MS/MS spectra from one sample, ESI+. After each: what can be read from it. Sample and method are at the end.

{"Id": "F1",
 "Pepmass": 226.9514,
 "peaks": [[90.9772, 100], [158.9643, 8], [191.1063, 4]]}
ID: Likely salt cluster ion: C3HO4F3Na3+. (p = 0.97). RT 910 s. Energy setting: 25.

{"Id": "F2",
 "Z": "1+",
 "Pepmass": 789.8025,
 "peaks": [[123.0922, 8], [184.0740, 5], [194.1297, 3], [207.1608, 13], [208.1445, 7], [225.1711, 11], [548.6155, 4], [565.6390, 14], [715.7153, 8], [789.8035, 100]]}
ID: Small ions: 123.0922 C7H11N2+. RT 908 s. Energy setting: 25.

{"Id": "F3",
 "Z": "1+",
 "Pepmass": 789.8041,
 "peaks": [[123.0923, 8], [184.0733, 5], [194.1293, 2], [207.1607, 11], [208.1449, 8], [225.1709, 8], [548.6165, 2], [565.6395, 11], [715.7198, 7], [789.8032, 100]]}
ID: Small ions: 123.0923 C7H11N2+. RT 901 s. Energy setting: 25.

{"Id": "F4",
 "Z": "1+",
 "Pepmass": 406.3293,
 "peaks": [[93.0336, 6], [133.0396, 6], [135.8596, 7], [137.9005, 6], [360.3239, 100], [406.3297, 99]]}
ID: The ion is C23H45NNaO3+. RT 908 s. Energy setting: 25.

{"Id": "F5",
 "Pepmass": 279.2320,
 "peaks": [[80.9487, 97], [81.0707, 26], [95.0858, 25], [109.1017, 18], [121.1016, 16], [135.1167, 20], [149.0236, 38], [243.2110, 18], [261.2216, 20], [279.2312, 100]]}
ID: Small ions: 121.1016 C9H13+, 109.1017 C8H13+, 95.0858 C7H11+, 81.0707 C6H9+. The spectrum may be mixed. RT 917 s. Energy setting: 25.

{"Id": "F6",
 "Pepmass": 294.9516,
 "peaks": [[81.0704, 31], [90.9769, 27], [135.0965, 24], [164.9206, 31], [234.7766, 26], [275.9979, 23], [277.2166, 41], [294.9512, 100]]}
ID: Reads as inorganic or metal-containing ion. This scan alone may not settle the call. (p = 0.78). RT 905 s. Energy setting: 25.

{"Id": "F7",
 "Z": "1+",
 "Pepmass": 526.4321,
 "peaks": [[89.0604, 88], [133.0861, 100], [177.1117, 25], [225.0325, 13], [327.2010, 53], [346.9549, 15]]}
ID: Tentative composition C27H60NO8+. The call may need more than this one scan. (p = 0.67). RT 915 s. Energy setting: 25.
Candidates for C27H56O8 [M+NH4]+, with the chance of each: CCCCCCCCCCCCCOCCOCCOCCOCCOCCOCCOCCO, p=11%; CC(C)CCCCCCCCCCOCCOCCOCCOCCOCCOCCOCCO, p=9%; something else, p=80%

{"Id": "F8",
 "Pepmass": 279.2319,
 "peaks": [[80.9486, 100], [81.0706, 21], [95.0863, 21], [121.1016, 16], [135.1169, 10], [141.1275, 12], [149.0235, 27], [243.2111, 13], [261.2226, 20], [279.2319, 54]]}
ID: The ion is C18H31O2+. The spectrum may be mixed. RT 909 s. Energy setting: 25.

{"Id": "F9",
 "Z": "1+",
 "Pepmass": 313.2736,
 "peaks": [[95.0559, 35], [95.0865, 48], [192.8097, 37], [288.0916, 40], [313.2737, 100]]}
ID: The ion is C19H37O3+. RT 908 s. Energy setting: 25.

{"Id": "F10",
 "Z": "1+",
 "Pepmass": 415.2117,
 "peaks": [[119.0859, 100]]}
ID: Tentative composition C24H31O6+. (p = 0.71). RT 912 s. Energy setting: 25.
Candidates for C24H30O6 [M+H]+, with the chance of each: Dimethyldibenzylidene sorbitol, Cc1ccc(C2OC3COC(c4ccc(C)c(C)c4)OC3C(C(O)CO)O2)cc1C, p=23%; CCc1ccc(C2OC3COC(c4ccc(CC)cc4)OC3C(C(O)CO)O2)cc1, p=7%; something else, p=70%
Fragment ions: m/z 119.0859 C9H11+

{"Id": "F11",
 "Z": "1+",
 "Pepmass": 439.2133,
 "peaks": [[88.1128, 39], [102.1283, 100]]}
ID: Small ions: 102.1283 C6H16N+, 88.1128 C5H14N+. Formula candidates: C27H27N4O2+ 0.25. RT 910 s. Energy setting: 25.

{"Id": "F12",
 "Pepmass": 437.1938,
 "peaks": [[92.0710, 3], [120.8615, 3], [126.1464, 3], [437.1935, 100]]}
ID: Tentative composition C24H30NaO6+. This ion alone may not settle the call. RT 910 s. Energy setting: 25.

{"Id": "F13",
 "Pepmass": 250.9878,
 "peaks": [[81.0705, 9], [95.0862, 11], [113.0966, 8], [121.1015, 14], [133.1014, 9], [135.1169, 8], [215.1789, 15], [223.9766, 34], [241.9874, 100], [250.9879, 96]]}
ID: Not annotated. The spectrum may be mixed. RT 901 s. Energy setting: 25.

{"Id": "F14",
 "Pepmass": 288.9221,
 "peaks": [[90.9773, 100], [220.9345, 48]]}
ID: Reads as inorganic or metal-containing ion. (p = 0.65). RT 915 s. Energy setting: 25.

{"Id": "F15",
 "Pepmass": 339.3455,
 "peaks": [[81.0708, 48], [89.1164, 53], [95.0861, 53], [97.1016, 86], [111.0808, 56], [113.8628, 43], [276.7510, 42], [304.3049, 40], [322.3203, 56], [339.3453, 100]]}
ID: The ion is C22H44NO+. The selected precursor is its M+1 isotope peak. (p = 0.97). RT 914 s. Energy setting: 25.

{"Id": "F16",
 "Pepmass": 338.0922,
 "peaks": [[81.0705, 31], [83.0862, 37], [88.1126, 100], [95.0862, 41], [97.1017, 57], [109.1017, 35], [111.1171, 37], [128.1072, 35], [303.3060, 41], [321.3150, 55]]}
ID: Small ions: 128.1072 C7H14NO+, 111.1171 C8H15+, 109.1017 C8H13+, 97.1017 C7H13+, 95.0862 C7H11+, 88.1126 C5H14N+, 83.0862 C6H11+, 81.0705 C6H9+. The spectrum may be mixed. RT 905 s. Energy setting: 25.

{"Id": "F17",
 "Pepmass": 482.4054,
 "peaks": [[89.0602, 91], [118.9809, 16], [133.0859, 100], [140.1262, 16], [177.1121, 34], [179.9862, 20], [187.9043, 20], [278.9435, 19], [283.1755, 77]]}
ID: Tentatively CCCCCCCCCCCCCOCCOCCOCCOCCOCCOCCO or a related isomer (C25H52O7, [M+NH4]+). (p = 0.52). RT 904 s. Energy setting: 25.
Candidates for C25H52O7 [M+NH4]+, with the chance of each: CCCCCCCCCCCCCOCCOCCOCCOCCOCCOCCO, p=31%; something else, p=69%
Fragment ions: m/z 283.1755 C12H27O7+

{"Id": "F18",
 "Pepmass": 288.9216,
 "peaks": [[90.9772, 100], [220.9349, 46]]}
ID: Reads as inorganic or metal-containing ion. (p = 0.65). RT 907 s. Energy setting: 25.

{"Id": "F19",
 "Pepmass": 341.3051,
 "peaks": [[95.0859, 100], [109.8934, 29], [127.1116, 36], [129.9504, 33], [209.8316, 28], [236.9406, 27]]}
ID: Tentative composition C21H41O3+. (p = 0.89). RT 912 s. Energy setting: 25.
Fragment ions: m/z 127.1116 C8H15O+; m/z 95.0859 C7H11+

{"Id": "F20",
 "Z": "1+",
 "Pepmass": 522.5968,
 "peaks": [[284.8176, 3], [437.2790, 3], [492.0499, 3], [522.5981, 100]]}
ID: Tentative composition C36H76N+. RT 906 s. Energy setting: 25.

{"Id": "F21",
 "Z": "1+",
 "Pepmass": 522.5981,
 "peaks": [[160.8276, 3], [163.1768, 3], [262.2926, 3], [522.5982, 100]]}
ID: Tentative composition C36H76N+. RT 914 s. Energy setting: 25.

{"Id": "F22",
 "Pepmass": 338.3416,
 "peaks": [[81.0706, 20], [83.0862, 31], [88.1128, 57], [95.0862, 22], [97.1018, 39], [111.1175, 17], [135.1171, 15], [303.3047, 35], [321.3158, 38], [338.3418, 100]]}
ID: Ion C22H44NO+, likely [M+H]+ of C22H43NO; structure open. (p = 0.93). RT 905 s. Energy setting: 25.
Fragment ions: m/z 338.3418 C22H44NO+ precursor; m/z 321.3158 C22H41O+ (NH3 lost); m/z 135.1171 C10H15+; m/z 111.1175 C8H15+; m/z 97.1018 C7H13+; m/z 95.0862 C7H11+; m/z 88.1128 C5H14N+; m/z 83.0862 C6H11+; m/z 81.0706 C6H9+

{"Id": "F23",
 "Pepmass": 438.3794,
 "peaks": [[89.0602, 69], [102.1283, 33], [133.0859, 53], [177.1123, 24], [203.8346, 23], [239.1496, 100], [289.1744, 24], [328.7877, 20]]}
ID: Tentative composition C23H52NO6+. (p = 0.86). RT 909 s. Energy setting: 25.
Fragment ions: m/z 239.1496 C10H23O6+

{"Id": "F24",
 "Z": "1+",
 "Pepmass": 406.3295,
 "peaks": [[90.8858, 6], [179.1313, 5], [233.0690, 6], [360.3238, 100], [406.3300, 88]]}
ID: Tentative composition C23H45NNaO3+. This scan alone may not settle the call. RT 916 s. Energy setting: 25.

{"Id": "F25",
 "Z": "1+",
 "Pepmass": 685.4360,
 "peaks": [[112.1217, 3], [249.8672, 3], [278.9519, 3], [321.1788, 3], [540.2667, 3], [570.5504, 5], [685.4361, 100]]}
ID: The ion is C42H63NaO4P+. This ion alone may not settle the call. RT 913 s. Energy setting: 25.

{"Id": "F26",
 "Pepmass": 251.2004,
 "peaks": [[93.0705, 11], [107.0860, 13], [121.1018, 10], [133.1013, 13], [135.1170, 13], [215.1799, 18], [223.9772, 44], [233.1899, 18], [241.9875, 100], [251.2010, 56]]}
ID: The ion is C16H27O2+. RT 904 s. Energy setting: 25.

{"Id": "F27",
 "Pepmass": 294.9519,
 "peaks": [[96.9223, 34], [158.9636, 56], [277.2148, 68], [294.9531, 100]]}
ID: Reads as inorganic or metal-containing ion. (p = 0.80). RT 913 s. Energy setting: 25.

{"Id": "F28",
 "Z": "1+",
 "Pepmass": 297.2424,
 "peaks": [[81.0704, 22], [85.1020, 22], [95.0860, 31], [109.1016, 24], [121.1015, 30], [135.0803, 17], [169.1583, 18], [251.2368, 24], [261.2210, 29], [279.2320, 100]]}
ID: The ion is C18H33O3+. (p = 1.00). RT 904 s. Energy setting: 25.
Fragment ions: m/z 135.0803 C9H11O+; m/z 121.1015 C9H13+; m/z 109.1016 C8H13+; m/z 95.0860 C7H11+; m/z 85.1020 C6H13+; m/z 81.0704 C6H9+

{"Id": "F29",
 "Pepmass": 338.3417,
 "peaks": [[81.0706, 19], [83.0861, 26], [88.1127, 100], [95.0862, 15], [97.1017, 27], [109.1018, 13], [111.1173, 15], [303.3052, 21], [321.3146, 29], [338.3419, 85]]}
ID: Likely the lipid FA 22:1 amide (C22H43NO, [M+H]+). (p = 0.82). RT 911 s. Energy setting: 25.
Fragment ions: m/z 338.3419 C22H44NO+ precursor; m/z 303.3052 C22H39+ (H2O + NH3 lost); m/z 111.1173 C8H15+; m/z 109.1018 C8H13+; m/z 97.1017 C7H13+; m/z 95.0862 C7H11+; m/z 88.1127 C5H14N+; m/z 83.0861 C6H11+; m/z 81.0706 C6H9+

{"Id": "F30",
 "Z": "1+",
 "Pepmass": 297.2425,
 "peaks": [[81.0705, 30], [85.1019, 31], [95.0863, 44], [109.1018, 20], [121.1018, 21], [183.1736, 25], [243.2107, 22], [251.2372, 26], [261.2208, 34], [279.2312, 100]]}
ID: The ion is C18H33O3+. RT 912 s. Energy setting: 25.

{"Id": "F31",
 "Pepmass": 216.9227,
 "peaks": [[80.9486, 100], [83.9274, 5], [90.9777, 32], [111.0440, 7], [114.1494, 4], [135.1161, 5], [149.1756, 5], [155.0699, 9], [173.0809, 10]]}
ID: Likely salt cluster ion: C2H2O4ClNa4+. (p = 0.97). RT 912 s. Energy setting: 25.

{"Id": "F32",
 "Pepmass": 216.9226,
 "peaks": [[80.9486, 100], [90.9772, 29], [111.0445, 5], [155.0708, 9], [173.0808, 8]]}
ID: Likely salt cluster ion: C2H2O4ClNa4+. (p = 0.97). RT 904 s. Energy setting: 25.

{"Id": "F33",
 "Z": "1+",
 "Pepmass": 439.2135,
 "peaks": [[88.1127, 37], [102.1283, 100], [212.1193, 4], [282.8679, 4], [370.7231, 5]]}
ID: Small ions: 102.1283 C6H16N+, 88.1127 C5H14N+. RT 903 s. Energy setting: 25.

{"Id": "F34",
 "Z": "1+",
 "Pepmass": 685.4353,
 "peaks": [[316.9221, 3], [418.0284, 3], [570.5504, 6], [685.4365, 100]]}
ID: The ion is C42H63NaO4P+. This ion alone may not settle the call. RT 905 s. Energy setting: 25.

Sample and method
Source: Homo sapiens
Mass spectrometer: Thermo Q Exactive Orbitrap
This injection: blank or medium control
Medium: DMEM with 10% fetal bovine serum
Method: positive ion mode
Strain: RCC4
Genotype: control shRNA (shNC)
Extract: methanol-chloroform lipid extraction
Material: renal cancer cells
Study: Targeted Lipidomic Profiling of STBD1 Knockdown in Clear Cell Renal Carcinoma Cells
